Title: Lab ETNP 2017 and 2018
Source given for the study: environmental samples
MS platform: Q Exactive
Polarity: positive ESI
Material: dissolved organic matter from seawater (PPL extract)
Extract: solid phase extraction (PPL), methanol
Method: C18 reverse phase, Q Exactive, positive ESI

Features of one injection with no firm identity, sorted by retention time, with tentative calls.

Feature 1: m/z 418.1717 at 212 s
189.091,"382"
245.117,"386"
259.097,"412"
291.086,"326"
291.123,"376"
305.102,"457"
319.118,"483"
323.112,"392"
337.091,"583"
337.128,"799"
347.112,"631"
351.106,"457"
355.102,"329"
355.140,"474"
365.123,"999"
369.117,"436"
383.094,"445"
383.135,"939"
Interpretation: C18H28NO10+; most likely C18H24O10 as [M+NH4]+. No structure assigned.

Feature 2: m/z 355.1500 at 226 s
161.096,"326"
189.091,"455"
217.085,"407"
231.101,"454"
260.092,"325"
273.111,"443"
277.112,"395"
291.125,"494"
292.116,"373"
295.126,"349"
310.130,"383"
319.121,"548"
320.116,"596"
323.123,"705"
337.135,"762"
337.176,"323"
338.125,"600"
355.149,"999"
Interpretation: Composition C16H23N2O7+; not identified further. This ion alone may not settle the call.

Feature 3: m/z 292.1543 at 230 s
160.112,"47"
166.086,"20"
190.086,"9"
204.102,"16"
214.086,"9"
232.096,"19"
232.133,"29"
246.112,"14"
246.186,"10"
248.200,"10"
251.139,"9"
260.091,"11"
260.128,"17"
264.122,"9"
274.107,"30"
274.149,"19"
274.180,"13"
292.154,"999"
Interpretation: Composition C16H22NO4+; not identified further. This scan alone may not settle the call.
Chance of each structure for C16H21NO4 [M+H]+: COC1CC23C(=CC1O)CCN2CCC1COC(=O)C=C13 (in silico), p=0.08; Obscurolide A4, COCc1ccc(NC2CC(=O)OC2C=CC(C)O)cc1, p=0.03; none of these, p=0.89

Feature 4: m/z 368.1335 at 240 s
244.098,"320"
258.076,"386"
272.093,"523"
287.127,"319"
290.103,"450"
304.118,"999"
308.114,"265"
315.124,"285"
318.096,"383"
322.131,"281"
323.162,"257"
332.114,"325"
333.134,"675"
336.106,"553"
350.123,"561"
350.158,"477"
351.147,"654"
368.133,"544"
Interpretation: Fragments: 350.123 C17H20NO7+, 304.118 C16H18NO5+. Tentative composition C17H22NO8+.

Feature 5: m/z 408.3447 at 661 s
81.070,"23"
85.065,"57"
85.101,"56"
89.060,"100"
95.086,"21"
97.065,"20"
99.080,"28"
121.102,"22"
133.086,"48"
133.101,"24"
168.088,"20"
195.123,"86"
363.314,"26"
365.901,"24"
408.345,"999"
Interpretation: C23H47NNaO3+; most likely C23H47NO3 as [M+Na]+. No structure assigned. Class: Fatty Acyls. This ion alone may not settle the call.

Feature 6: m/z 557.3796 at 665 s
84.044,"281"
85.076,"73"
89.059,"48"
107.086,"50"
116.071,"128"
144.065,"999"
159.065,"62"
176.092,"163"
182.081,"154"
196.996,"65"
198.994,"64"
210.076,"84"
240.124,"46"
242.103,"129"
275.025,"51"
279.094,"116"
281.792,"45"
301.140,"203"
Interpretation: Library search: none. No formula scored well. By mass alone: 159.065 C7H11O4+, 144.065 C6H10NO3+, 116.071 C5H10NO2+, 85.076 C4H9N2+, 84.044 C4H6NO+. Often a marker: 84.044 (glutamate or glutamine fragment); isomers are possible.

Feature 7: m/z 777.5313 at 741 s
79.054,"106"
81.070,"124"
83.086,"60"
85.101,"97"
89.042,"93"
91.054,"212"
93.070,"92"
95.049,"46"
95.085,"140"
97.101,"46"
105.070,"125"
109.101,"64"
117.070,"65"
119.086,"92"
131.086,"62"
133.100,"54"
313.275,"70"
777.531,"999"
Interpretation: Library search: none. No formula scored well. By mass alone: 105.070 C8H9+, 95.085 C7H11+, 91.054 C7H7+, 81.070 C6H9+, 79.054 C6H7+. Often a marker: 91.054 (benzyl or tropylium); isomers are possible.

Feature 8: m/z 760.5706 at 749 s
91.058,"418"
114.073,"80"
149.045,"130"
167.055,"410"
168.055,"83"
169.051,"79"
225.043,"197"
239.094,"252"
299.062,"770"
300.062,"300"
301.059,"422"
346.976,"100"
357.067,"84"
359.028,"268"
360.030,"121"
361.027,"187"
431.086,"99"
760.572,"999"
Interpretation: Reads as siloxane background ion.

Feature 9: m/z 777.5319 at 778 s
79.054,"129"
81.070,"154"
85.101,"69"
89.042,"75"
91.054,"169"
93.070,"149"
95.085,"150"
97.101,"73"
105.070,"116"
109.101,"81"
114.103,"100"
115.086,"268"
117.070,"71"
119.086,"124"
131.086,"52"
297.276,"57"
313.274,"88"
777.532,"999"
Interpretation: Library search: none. No formula scored well. By mass alone: 115.086 C5H11N2O+, 95.085 C7H11+, 93.070 C7H9+, 91.054 C7H7+, 81.070 C6H9+. Often a marker: 91.054 (benzyl or tropylium); isomers are possible.

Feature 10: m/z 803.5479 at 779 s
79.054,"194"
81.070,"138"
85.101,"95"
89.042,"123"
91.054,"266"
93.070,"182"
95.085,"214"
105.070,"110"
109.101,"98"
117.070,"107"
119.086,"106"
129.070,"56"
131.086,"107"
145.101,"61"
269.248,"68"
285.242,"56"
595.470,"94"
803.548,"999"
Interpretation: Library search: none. No formula scored well. By mass alone: 95.085 C7H11+, 93.070 C7H9+, 91.054 C7H7+, 81.070 C6H9+, 79.054 C6H7+. Often a marker: 91.054 (benzyl or tropylium); isomers are possible.
